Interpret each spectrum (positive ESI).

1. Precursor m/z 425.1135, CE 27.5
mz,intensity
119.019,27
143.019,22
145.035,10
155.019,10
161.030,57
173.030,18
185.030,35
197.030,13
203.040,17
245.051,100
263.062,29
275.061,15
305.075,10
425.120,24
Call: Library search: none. No formula scored well. Precursor loses C6H10O5 to 263.062, C6H12O6 to 245.051.

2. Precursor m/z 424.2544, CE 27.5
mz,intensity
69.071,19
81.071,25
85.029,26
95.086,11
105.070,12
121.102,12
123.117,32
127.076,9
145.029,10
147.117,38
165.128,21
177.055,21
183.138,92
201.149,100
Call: Ion C19H38NO9+, likely [M+NH4]+ of C19H34O9; structure open. Confidence 0.79.
Fragment ions: 69.071 C5H9+; 81.071 C6H9+; 85.029 C4H5O2+; 95.086 C7H11+; 105.070 C8H9+; 121.102 C9H13+; 123.117 C9H15+; 127.076 C7H11O2+; 145.029 C9H5O2+; 147.117 C11H15+; 165.128 C11H17O+; 177.055 C10H9O3+; 183.138 C11H19O2+; 201.149 C11H21O3+

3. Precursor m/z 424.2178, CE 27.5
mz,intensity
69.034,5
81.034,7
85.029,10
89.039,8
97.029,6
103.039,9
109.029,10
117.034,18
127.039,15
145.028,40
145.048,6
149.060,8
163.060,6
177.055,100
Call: Ion C18H34NO10+, likely [M+NH4]+ of C18H30O10; structure open. Confidence 0.80.
Fragment ions: 69.034 C4H5O+; 81.034 C5H5O+; 85.029 C4H5O2+; 89.039 C7H5+; 97.029 C5H5O2+; 103.039 C4H7O3+; 109.029 C6H5O2+; 117.034 C8H5O+; 127.039 C6H7O3+; 145.028 C9H5O2+; 149.060 C9H9O2+; 163.060 C6H11O5+; 177.055 C10H9O3+

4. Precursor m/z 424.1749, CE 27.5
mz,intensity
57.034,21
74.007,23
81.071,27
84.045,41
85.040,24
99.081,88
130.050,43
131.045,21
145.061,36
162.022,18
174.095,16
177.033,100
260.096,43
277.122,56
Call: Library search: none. Ranked ion formulas (unconfirmed): C16H30N3O8S+ (score 0.18, explains 91%). Low-mass fragments fit 145.061 C5H9N2O3+, 130.050 C5H8NO3+, 99.081 C6H11O+, 85.040 C3H5N2O+, 84.045 C4H6NO+, 81.071 C6H9+. Commonly read as 84.045 (glutamate or glutamine fragment), though other structures fit.

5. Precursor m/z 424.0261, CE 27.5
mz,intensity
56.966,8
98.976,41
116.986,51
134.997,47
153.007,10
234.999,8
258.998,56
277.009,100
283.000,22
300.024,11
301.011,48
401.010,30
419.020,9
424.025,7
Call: Likely calcium adduct ion: CaC15H16N2O8S+. Confidence 0.50.

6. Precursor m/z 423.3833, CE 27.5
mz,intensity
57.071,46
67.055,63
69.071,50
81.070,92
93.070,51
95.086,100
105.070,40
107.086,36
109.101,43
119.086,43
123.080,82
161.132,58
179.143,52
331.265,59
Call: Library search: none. No formula scored well. Low-mass fragments fit 161.132 C12H17+, 123.080 C8H11O+, 119.086 C9H11+, 109.101 C8H13+, 107.086 C8H11+, 105.070 C8H9+, 95.086 C7H11+, 93.070 C7H9+, 81.070 C6H9+, 69.071 C5H9+.

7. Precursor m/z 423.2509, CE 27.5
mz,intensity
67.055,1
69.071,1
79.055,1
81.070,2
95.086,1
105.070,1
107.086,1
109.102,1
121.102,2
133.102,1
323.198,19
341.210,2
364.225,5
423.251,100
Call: Tentative composition C25H36NaO4+. Confidence 0.51.
Fragment ions: 67.055 C5H7+; 69.071 C5H9+; 79.055 C6H7+; 81.070 C6H9+; 95.086 C7H11+; 105.070 C8H9+; 107.086 C8H11+; 109.102 C8H13+; 121.102 C9H13+; 133.102 C10H13+; 323.198 C20H28NaO2+; 341.210 C20H30NaO3+; 423.251 C25H36NaO4+ precursor

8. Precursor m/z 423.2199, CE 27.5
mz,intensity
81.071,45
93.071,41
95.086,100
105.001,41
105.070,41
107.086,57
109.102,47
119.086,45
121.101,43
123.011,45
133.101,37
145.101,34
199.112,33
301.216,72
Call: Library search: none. Ranked ion formulas (unconfirmed): C23H35O5S+ (score 0.76, explains 96%). If right, neutral C23H34O5S, [M+H]+. Under C23H35O5S+: fragments: 301.216 C20H29O2+, 199.112 C14H15O+, 145.101 C11H13+, 133.101 C10H13+, 123.011 C3H7O3S+, 121.101 C9H13+, 119.086 C9H11+, 109.102 C8H13+, 107.086 C8H11+, 105.070 C8H9+, 105.001 C3H5O2S+, 95.086 C7H11+, 93.071 C7H9+, 81.071 C6H9+.

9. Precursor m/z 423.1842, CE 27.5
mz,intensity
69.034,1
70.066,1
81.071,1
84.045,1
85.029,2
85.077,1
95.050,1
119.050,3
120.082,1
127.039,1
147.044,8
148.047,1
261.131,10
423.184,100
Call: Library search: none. No formula scored well. Precursor loses C6H10O5 to 261.131. Low-mass fragments fit 127.039 C6H7O3+, 95.050 C6H7O+, 85.077 C4H9N2+, 85.029 C4H5O2+, 84.045 C4H6NO+, 81.071 C6H9+.

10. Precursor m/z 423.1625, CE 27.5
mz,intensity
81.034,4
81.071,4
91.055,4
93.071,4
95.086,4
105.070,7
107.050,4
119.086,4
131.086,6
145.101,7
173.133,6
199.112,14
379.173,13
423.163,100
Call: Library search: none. Ranked ion formulas (unconfirmed): C19H28NaO9+ (score 0.34, explains 100%). Precursor loses CO2 to 379.173. Low-mass fragments fit 173.133 C13H17+, 145.101 C11H13+, 131.086 C10H11+, 119.086 C9H11+, 107.050 C7H7O+, 105.070 C8H9+, 95.086 C7H11+, 93.071 C7H9+, 91.055 C7H7+, 81.071 C6H9+, 81.034 C5H5O+. Commonly read as 91.055 (benzyl or tropylium), though other structures fit.

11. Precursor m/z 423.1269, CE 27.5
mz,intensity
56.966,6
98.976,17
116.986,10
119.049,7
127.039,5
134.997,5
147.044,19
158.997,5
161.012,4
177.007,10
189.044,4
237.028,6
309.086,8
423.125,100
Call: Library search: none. No formula scored well. Low-mass fragments fit 127.039 C6H7O3+.

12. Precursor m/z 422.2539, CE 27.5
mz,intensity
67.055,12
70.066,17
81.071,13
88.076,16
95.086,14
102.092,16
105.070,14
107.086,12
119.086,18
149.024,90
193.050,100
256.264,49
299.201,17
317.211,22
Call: Ion C23H36NO6+, likely [M+NH4]+ of C23H32O6; structure open. Confidence 0.70.
Fragment ions: 67.055 C5H7+; 81.071 C6H9+; 95.086 C7H11+; 105.070 C8H9+; 107.086 C8H11+; 119.086 C9H11+; 149.024 C8H5O3+; 193.050 C10H9O4+; 299.201 C20H27O2+; 317.211 C20H29O3+

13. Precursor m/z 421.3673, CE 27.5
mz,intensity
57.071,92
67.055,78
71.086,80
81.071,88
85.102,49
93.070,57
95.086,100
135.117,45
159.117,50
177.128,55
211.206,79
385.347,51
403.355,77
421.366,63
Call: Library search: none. No formula scored well. Precursor loses 2 H2O to 385.347. Low-mass fragments fit 159.117 C12H15+, 135.117 C10H15+, 95.086 C7H11+, 93.070 C7H9+, 85.102 C6H13+, 81.071 C6H9+, 71.086 C5H11+, 67.055 C5H7+.

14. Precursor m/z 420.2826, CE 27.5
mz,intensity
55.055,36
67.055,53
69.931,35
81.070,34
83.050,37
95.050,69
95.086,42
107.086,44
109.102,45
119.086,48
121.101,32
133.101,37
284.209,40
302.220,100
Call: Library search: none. No formula scored well. Low-mass fragments fit 121.101 C9H13+, 119.086 C9H11+, 109.102 C8H13+, 107.086 C8H11+, 95.086 C7H11+, 95.050 C6H7O+, 83.050 C5H7O+, 81.070 C6H9+.

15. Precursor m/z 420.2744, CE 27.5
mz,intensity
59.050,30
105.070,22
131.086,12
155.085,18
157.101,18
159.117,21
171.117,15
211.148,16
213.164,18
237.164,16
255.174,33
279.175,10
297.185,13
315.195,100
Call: Ion C24H38NO5+, likely [M+NH4]+ of C24H34O5; structure open. Confidence 0.77.
Fragment ions: 59.050 C3H7O+; 105.070 C8H9+; 131.086 C10H11+; 155.085 C12H11+; 157.101 C12H13+; 159.117 C12H15+; 171.117 C13H15+; 211.148 C16H19+; 213.164 C16H21+; 255.174 C18H23O+; 315.195 C20H27O3+

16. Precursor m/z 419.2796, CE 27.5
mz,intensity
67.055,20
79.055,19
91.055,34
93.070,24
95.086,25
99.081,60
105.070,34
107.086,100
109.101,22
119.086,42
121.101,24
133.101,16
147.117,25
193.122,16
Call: Ion C25H39O5+, likely [M+H]+ of C25H38O5; structure open. Confidence 0.72.
Fragment ions: 67.055 C5H7+; 79.055 C6H7+; 91.055 C7H7+; 93.070 C7H9+; 95.086 C7H11+; 99.081 C6H11O+; 105.070 C8H9+; 107.086 C8H11+; 109.101 C8H13+; 119.086 C9H11+; 121.101 C9H13+; 133.101 C10H13+; 147.117 C11H15+; 193.122 C12H17O2+

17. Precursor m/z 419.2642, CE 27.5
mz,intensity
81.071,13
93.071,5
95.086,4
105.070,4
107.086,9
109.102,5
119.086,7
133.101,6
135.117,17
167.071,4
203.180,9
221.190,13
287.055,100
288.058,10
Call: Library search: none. No formula scored well. Low-mass fragments fit 135.117 C10H15+, 133.101 C10H13+, 119.086 C9H11+, 107.086 C8H11+, 93.071 C7H9+, 81.071 C6H9+.

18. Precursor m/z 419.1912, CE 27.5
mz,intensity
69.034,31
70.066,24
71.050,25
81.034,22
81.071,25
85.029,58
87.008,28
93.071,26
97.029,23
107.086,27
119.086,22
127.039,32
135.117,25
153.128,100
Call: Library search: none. No formula scored well. Low-mass fragments fit 153.128 C10H17O+, 135.117 C10H15+, 127.039 C6H7O3+, 119.086 C9H11+, 107.086 C8H11+, 97.029 C5H5O2+, 93.071 C7H9+, 87.008 C3H3O3+, 85.029 C4H5O2+, 81.071 C6H9+, 81.034 C5H5O+, 71.050 C4H7O+.

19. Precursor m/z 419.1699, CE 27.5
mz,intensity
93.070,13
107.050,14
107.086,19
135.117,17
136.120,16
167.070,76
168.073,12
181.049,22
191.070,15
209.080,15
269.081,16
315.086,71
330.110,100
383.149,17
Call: Likely syringaresinol, COc1cc(C2OCC3C(c4cc(OC)c(O)c(OC)c4)OCC23)cc(OC)c1O or a close isomer (C22H26O8, [M+H]+). Confidence 0.77.
Possible structures for C22H26O8 [M+H]+ (probability): syringaresinol, COc1cc(C2OCC3C(c4cc(OC)c(O)c(OC)c4)OCC23)cc(OC)c1O: 0.48; other: 0.52
Fragment ions: 93.070 C7H9+; 107.050 C7H7O+; 107.086 C8H11+; 135.117 C10H15+; 167.070 C9H11O3+; 181.049 C9H9O4+; 191.070 C11H11O3+; 269.081 C16H13O4+; 315.086 C17H15O6+; 330.110 C18H18O6+•; 383.149 C22H23O6+

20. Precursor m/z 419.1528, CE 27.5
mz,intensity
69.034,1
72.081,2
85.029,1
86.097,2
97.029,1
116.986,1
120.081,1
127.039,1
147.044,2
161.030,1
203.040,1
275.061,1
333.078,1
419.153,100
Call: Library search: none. No formula scored well. Low-mass fragments fit 127.039 C6H7O3+, 120.081 C8H10N+, 97.029 C5H5O2+, 86.097 C5H12N+, 85.029 C4H5O2+, 72.081 C4H10N+, 69.034 C4H5O+. Commonly read as 120.081 (phenylalanine immonium), 86.097 (leucine or isoleucine immonium), though other structures fit.

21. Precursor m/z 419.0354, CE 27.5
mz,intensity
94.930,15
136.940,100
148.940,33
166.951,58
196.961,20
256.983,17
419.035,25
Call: Likely inorganic or metal-containing ion. Confidence 0.80.

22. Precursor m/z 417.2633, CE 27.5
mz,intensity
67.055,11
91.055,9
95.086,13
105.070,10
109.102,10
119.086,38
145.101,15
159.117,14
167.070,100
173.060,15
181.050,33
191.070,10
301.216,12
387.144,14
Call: Tentative composition C25H37O5+. Confidence 0.88.
Fragment ions: 67.055 C5H7+; 91.055 C7H7+; 95.086 C7H11+; 105.070 C8H9+; 109.102 C8H13+; 119.086 C9H11+; 145.101 C11H13+; 159.117 C12H15+; 167.070 C9H11O3+; 173.060 C11H9O2+; 181.050 C9H9O4+; 191.070 C11H11O3+; 301.216 C20H29O2+

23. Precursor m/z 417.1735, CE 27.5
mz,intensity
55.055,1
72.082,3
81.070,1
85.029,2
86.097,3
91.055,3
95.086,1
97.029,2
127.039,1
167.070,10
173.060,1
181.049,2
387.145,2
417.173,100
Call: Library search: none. No formula scored well. Low-mass fragments fit 127.039 C6H7O3+, 97.029 C5H5O2+, 95.086 C7H11+, 91.055 C7H7+, 86.097 C5H12N+, 85.029 C4H5O2+, 81.070 C6H9+. Commonly read as 91.055 (benzyl or tropylium), 86.097 (leucine or isoleucine immonium), though other structures fit.

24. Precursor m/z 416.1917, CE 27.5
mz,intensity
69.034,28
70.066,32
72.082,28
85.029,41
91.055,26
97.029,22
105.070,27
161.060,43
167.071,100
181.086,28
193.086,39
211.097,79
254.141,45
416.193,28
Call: Tentative composition C19H30NO9+. Confidence 0.78.
Fragment ions: 69.034 C4H5O+; 70.066 C4H8N+; 72.082 C4H10N+; 85.029 C4H5O2+; 91.055 C7H7+; 97.029 C5H5O2+; 105.070 C8H9+; 161.060 C10H9O2+; 167.071 C9H11O3+; 181.086 C10H13O3+; 193.086 C11H13O3+; 211.097 C11H15O4+; 416.193 C19H30NO9+ precursor

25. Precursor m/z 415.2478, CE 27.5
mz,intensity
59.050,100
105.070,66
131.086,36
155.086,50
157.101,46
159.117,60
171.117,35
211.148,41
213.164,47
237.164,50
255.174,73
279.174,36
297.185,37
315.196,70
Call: Tentative composition C25H35O5+. Confidence 0.83.
Fragment ions: 59.050 C3H7O+; 105.070 C8H9+; 131.086 C10H11+; 155.086 C12H11+; 157.101 C12H13+; 159.117 C12H15+; 171.117 C13H15+; 211.148 C16H19+; 213.164 C16H21+; 237.164 C18H21+; 255.174 C18H23O+; 279.174 C20H23O+; 297.185 C20H25O2+; 315.196 C20H27O3+

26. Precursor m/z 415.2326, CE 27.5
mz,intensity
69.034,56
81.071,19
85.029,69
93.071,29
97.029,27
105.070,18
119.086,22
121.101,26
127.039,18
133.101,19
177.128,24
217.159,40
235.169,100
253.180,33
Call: Ion C21H35O8+, likely [M+H]+ of C21H34O8; structure open. Confidence 0.75.
Fragment ions: 69.034 C4H5O+; 81.071 C6H9+; 85.029 C4H5O2+; 93.071 C7H9+; 97.029 C5H5O2+; 105.070 C8H9+; 119.086 C9H11+; 121.101 C9H13+; 127.039 C6H7O3+; 133.101 C10H13+; 177.128 C12H17O+; 217.159 C15H21O+; 235.169 C15H23O2+; 253.180 C15H25O3+

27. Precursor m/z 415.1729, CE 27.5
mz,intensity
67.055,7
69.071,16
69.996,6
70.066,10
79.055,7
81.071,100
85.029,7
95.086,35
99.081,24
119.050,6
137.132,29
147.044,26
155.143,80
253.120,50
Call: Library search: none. No formula scored well. Precursor loses C6H10O5 to 253.120. Low-mass fragments fit 155.143 C10H19O+, 137.132 C10H17+, 99.081 C6H11O+, 95.086 C7H11+, 85.029 C4H5O2+, 81.071 C6H9+, 79.055 C6H7+, 70.066 C4H8N+.

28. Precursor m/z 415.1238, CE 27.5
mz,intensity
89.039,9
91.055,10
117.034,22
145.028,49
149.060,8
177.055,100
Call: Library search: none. Ranked ion formulas (unconfirmed): C19H19N4O7+ (score 0.09, explains 97%). Low-mass fragments fit 91.055 C7H7+, 89.039 C7H5+.

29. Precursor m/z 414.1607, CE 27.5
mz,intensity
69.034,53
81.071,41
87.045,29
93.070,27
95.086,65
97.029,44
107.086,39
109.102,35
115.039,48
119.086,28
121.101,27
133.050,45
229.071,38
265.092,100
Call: Tentative composition C15H28NO12+. Confidence 0.59.
Fragment ions: 69.034 C4H5O+; 81.071 C6H9+; 87.045 C4H7O2+; 93.070 C7H9+; 95.086 C7H11+; 97.029 C5H5O2+; 107.086 C8H11+; 109.102 C8H13+; 115.039 C5H7O3+; 119.086 C9H11+; 121.101 C9H13+; 133.050 C5H9O4+; 265.092 C10H17O8+

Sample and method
Source given for the study: Solidago canadensis
MS platform: Q Exactive
Project: Reference metabolome of Solidago canadensis, several tissues, redundant spectra removed
